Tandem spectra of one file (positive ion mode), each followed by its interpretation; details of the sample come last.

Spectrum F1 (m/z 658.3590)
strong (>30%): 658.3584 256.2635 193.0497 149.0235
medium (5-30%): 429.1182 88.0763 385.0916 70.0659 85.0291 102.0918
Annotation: By mass alone: 102.0918 C5H12NO+, 88.0763 C4H10NO+, 85.0291 C4H5O2+. No confident formula. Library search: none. Energy setting: 27.5.

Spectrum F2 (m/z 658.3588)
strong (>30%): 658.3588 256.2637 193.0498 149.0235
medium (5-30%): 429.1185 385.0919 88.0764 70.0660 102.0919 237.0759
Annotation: Candidate ion formulas, none certain: C36H52NO10+ (80% of fragment height). If C36H52NO10+: assigned ions: 429.1185 C22H21O9+, 385.0919 C20H17O8+, 256.2637 C16H34NO+, 237.0759 C12H13O5+, 193.0498 C10H9O4+, 149.0235 C8H5O3+, 102.0919 C5H12NO+, 88.0764 C4H10NO+, 70.0660 C4H8N+. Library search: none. Energy setting: 27.5.

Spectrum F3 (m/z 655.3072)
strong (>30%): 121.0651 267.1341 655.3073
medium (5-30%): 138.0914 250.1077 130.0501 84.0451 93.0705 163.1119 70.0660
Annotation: Candidate ion formulas, none certain: C31H47N2O13+ (96% of fragment height). If C31H47N2O13+: peaks explained: 267.1341 C13H19N2O4+, 250.1077 C13H16NO4+, 163.1119 C11H15O+, 138.0914 C8H12NO+, 130.0501 C5H8NO3+, 121.0651 C8H9O+, 93.0705 C7H9+, 84.0451 C4H6NO+, 70.0660 C4H8N+. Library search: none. Energy setting: 27.5.

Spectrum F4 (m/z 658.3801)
strong (>30%): 443.2798 461.2904 [C27H41O6+ (loss of C6H15NO6)]
medium (5-30%): 67.0551 [C5H7+] 81.0706 [C6H9+] 131.0859 [C10H11+] 91.0549 [C7H7+] 93.0705 [C7H9+] 105.0704 [C8H9+] 79.0550 [C6H7+] 369.2419
Annotation: Best ion formula, uncertain: C33H56NO12+. Energy setting: 27.5.

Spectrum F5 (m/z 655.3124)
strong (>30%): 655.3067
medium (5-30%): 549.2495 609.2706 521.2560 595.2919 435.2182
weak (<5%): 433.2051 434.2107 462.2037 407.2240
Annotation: Mass differences fit C2H4O2 to 595.2919. No confident formula. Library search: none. Energy setting: 27.5.

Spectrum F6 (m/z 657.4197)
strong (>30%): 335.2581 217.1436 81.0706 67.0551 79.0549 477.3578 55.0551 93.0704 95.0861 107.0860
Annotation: Mass differences fit C6H12O6 to 477.3578. By mass alone: 107.0860 C8H11+, 95.0861 C7H11+, 93.0704 C7H9+, 81.0706 C6H9+, 79.0549 C6H7+. Candidate ion formulas, none certain: C35H61O11+ (84% of fragment height). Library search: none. Energy setting: 27.5.

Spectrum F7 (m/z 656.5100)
strong (>30%): 313.2737 81.0706 [C6H9+] 67.0551 [C5H7+] 95.0862 [C7H11+] 97.0654 [C6H9O+] 507.4048 [C31H55O5+ (loss of C6H15NO3)] 69.0708 [C5H9+] 79.0550 [C6H7+] 57.0708 [C4H9+] 93.0705 [C7H9+]
Annotation: Likely formula C37H66O8 ([M+NH4]+, ion C37H70NO8+). Energy setting: 27.5.
Chance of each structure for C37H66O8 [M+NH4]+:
  0.08 CCCCCCCCCCCCCCCC(=O)OCC(O)COC(=O)CC=CCC1C(O)CC(O)C1C=CC(O)CCCCC
  0.04 Bullatalicin, CCCCCCCCCCC(O)C1CCC(C(O)CCC(O)C2CCC(CCCCCCCC(O)CC3=CC(C)OC3=O)O2)O1
  0.88 none of these

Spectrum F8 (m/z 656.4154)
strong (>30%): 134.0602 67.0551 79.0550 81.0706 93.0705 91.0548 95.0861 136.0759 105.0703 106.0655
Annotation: By mass alone: 136.0759 C8H10NO+, 106.0655 C7H8N+, 105.0703 C8H9+, 95.0861 C7H11+, 93.0705 C7H9+, 91.0548 C7H7+, 81.0706 C6H9+, 79.0550 C6H7+. Often a marker: 136.0759 (tyrosine immonium), 91.0548 (benzyl or tropylium); isomers are possible. No confident formula. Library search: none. Energy setting: 27.5.

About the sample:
Species named by the depositors: Sedum alfredii
MS platform: Q Exactive
Project: Reference metabolome of Sedum alfredii, several tissues, redundant spectra removed
